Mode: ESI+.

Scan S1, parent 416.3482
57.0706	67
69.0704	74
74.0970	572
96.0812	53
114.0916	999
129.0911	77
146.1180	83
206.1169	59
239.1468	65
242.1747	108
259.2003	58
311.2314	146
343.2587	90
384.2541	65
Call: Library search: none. Candidate ion formulas, none certain: C22H46N3O4+ (48% of fragment height). Small ions: 146.1180 C7H16NO2+, 129.0911 C7H13O2+, 114.0916 C6H12NO+, 96.0812 C6H10N+, 74.0970 C4H12N+, 69.0704 C5H9+. RT = 366 s

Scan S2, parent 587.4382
74.0970	114	C4H12N+
96.0811	52	C6H10N+
114.0916	999	C6H12NO+
129.0909	100	C7H13O2+
146.1176	87	C7H16NO2+
196.1331	104	C11H18NO2+
224.1280	283	C12H18NO3+
228.1588	57
241.1904	90
242.1751	295	C13H24NO3+
259.2012	192
436.3158	85
450.2968	55
482.3224	708
Call: Ion C30H59N4O7+, likely [M+NH4]+ of C30H55N3O7; structure open. A better scan would help confirm this. RT = 371 s

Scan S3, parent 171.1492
55.0550	116	C4H7+
72.0450	904	C3H6NO+
83.0860	270	C6H11+
89.0714	999	C3H9N2O+
89.9404	124
107.9504	53
111.0443	25
125.9610	56
128.0624	44
130.9665	117
143.0856	117
148.9770	316
156.0934	196
171.1491	915	C9H19N2O+ (precursor)
Call: Tentatively 3-Cyclohexyl-1,1-dimethylurea, CN(C)C(=O)NC1CCCCC1 (C9H18N2O, [M+H]+). RT = 372 s.
Structure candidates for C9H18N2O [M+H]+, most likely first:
  55% 3-Cyclohexyl-1,1-dimethylurea, CN(C)C(=O)NC1CCCCC1
  45% none of these

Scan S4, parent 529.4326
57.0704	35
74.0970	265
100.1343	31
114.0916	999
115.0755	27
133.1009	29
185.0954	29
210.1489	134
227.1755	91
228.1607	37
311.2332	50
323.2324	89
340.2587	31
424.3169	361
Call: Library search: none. Candidate ion formulas, none certain: C28H57N4O5+ (59% of fragment height). Small ions: 114.0916 C6H12NO+, 74.0970 C4H12N+. RT = 373 s

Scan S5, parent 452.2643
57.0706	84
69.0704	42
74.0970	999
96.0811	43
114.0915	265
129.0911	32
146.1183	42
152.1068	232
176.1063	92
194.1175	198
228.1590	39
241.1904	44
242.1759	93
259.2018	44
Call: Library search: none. No formula scored well. Small ions: 114.0915 C6H12NO+, 74.0970 C4H12N+. RT = 373 s

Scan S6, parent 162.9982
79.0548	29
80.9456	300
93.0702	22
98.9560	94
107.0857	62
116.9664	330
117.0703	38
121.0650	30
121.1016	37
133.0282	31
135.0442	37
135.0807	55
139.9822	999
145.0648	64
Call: Reads as inorganic or metal-containing ion. A better scan would help confirm this. RT = 374 s

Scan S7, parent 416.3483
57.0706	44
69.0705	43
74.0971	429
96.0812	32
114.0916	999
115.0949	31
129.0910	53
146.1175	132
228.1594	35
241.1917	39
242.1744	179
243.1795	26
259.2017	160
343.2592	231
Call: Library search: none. Candidate ion formulas, none certain: C22H46N3O4+ (70% of fragment height). Under C22H46N3O4+: fragment formulas: 343.2592 C18H35N2O4+, 259.2017 C13H27N2O3+, 146.1175 C7H16NO2+, 129.0910 C7H13O2+, 114.0916 C6H12NO+, 74.0971 C4H12N+, 69.0705 C5H9+, 57.0706 C4H9+. RT = 375 s

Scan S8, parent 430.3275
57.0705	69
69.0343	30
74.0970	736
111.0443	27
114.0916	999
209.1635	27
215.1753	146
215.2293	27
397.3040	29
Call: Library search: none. Candidate ion formulas, none certain: C22H44N3O5+ (72% of fragment height). If right, neutral C22H43N3O5, [M+H]+. Under C22H44N3O5+: main product ions: 215.1753 C11H23N2O2+, 114.0916 C6H12NO+, 74.0970 C4H12N+, 57.0705 C4H9+. RT = 378 s

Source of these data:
Source given for the study: environmental samples
Instrument: Q Exactive HF
Preparation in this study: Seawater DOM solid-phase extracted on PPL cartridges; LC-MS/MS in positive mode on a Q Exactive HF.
Run details: setting: incubation experiment E1; extract: PPL solid-phase extraction; method: LC-MS/MS positive mode, Q Exactive HF; material: seawater dissolved organic matter
Title: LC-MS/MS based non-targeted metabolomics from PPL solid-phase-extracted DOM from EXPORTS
Tags: DOM, LC-MS/MS
